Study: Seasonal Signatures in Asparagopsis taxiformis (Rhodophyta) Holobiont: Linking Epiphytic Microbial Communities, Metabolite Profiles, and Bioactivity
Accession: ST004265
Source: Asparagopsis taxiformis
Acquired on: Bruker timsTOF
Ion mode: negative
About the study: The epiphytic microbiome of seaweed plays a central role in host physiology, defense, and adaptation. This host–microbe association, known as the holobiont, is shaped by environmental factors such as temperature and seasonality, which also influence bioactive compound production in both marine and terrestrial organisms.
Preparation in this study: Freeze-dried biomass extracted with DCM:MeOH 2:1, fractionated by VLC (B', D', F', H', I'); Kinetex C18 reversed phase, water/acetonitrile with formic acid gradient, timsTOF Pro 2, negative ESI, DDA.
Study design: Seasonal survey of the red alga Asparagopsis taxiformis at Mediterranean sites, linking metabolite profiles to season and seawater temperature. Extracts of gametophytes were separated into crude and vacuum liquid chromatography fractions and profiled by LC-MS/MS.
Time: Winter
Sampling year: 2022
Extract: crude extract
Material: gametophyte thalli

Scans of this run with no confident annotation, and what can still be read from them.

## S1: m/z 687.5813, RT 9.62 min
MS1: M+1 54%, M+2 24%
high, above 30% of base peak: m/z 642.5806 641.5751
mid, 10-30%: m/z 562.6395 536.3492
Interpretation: Likely inorganic or metal-containing ion.

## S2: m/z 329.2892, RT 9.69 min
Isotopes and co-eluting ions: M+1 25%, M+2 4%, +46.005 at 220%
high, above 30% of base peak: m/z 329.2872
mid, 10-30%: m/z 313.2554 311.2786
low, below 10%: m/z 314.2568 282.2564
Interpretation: Tentative composition C20H41OS-. A better scan would help confirm this.

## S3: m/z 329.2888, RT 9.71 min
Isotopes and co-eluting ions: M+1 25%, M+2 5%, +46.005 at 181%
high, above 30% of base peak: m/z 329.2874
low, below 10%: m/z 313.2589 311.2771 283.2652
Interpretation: Tentative composition C20H41OS-. A better scan would help confirm this.
